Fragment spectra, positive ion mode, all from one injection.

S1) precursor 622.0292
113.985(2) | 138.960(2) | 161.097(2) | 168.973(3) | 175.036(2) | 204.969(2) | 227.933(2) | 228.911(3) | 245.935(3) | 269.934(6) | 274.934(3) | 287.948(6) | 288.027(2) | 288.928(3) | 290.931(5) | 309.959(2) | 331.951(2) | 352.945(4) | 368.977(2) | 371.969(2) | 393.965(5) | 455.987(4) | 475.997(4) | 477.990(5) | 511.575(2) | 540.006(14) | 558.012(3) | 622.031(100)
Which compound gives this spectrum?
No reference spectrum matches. Formula: undetermined. Mass differences fit CH2O2 + H2O to 558.012. Elutes at 6.8 min.

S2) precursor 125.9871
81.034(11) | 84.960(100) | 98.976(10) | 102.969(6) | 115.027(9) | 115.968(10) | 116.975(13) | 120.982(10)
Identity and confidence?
Likely inorganic or metal-containing ion. Elutes at 7.2 min.

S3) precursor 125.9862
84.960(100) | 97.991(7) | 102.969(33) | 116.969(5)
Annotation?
Likely inorganic or metal-containing ion. This scan alone may not settle the call. Elutes at 7.2 min.

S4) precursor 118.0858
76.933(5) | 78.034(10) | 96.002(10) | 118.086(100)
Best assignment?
Best ion formula, uncertain: C5H12NO2+. This scan alone may not settle the call. Elutes at 7.2 min.

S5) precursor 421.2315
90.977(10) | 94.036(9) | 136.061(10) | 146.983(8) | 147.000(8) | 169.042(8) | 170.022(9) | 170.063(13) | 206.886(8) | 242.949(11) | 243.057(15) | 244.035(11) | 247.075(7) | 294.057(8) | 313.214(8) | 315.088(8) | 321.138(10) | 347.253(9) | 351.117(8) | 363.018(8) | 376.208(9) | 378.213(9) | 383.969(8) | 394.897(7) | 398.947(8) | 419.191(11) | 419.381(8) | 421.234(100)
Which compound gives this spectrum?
Best ion formula, uncertain: C18H39NaO7P+. This scan alone may not settle the call. Elutes at 7.5 min.

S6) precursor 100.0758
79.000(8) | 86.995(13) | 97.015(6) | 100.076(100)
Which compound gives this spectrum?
Best ion formula, uncertain: C5H10NO+. Elutes at 7.6 min.

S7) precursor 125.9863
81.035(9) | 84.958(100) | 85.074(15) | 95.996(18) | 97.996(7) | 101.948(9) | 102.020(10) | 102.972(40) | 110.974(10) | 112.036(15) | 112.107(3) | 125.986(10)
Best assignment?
Likely inorganic or metal-containing ion. Elutes at 7.7 min.

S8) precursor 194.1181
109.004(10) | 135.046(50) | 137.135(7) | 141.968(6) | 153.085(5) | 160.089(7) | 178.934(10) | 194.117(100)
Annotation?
Best ion formula, uncertain: C11H16NO2+. This scan alone may not settle the call. Elutes at 7.8 min.

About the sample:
Organism: Citrus sinensis
Acquired on: maXis 4G
Preparation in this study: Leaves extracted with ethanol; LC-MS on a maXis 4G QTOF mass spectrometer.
Material: leaf
Method: maXis 4G LC-MS
Extract: ethanol
Dataset: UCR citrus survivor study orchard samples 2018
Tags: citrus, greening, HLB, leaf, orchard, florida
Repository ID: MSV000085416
